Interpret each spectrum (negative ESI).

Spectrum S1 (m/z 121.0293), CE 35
strong (>30%): 121.029 [C7H5O2- precursor] 92.026 [C6H4O-•]
medium (5-30%): 75.009 93.034 [C6H5O- (loss of CO)] 54.928 78.923
Annotation: Tentatively 4-hydroxybenzaldehyde, O=Cc1ccc(O)cc1 or a related isomer (C7H6O2, [M-H]-). Likely class: Organooxygen compounds. Eluted at 12.8 min.
Possible structures for C7H6O2 [M-H]- (probability): 4-hydroxybenzaldehyde, O=Cc1ccc(O)cc1: 32% | 3-Hydroxybenzaldehyde, O=Cc1cccc(O)c1: 18% | 3-(hydroxymethylidene)cyclopenta-1,4-diene-1-carbaldehyde, O=CC1=CC(=CO)C=C1: 4% | none of these: 46%

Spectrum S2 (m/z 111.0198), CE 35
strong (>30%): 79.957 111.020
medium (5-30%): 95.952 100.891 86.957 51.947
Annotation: Reads as inorganic or metal-containing ion. Eluted at 12.8 min.

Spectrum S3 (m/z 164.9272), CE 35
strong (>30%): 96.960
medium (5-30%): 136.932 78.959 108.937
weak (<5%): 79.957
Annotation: Reads as inorganic or metal-containing ion. The spectrum may be mixed. Eluted at 12.8 min.

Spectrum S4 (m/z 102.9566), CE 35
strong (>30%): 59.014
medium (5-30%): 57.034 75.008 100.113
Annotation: Reads as inorganic or metal-containing ion. This scan alone may not settle the call. The spectrum may be mixed. Eluted at 12.8 min.

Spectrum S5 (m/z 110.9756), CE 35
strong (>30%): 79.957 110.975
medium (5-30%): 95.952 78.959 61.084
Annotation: Likely magnesium adduct ion: MgC3H3OS-. The spectrum may be mixed. Eluted at 12.8 min.

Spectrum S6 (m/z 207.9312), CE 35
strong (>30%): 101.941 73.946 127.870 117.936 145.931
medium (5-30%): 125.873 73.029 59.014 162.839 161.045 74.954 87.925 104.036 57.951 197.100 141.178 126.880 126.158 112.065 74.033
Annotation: Reads as inorganic or metal-containing ion. Eluted at 12.8 min.

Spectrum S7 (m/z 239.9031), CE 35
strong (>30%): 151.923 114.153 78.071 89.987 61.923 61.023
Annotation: Reads as inorganic or metal-containing ion. This scan alone may not settle the call. Eluted at 12.8 min.

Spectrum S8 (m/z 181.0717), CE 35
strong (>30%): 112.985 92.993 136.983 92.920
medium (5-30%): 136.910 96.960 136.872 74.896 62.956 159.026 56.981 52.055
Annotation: Tentative composition C6H13O6-. Much of the strong signal is not assigned to this ion. The spectrum may be mixed. Eluted at 12.8 min.

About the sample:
Species: Homo sapiens
Acquired on: Thermo Fusion Tribrid Orbitrap
Material: colon biopsy
Clinical group: non-IBD control
Treatment: none (non-IBD control)
This injection: factor: Control; chromatography: Reversed phase; ACQUITY UPLC CSH C18 (100 x 1 mm, 1.7 um); sample source: Biopsy
Project: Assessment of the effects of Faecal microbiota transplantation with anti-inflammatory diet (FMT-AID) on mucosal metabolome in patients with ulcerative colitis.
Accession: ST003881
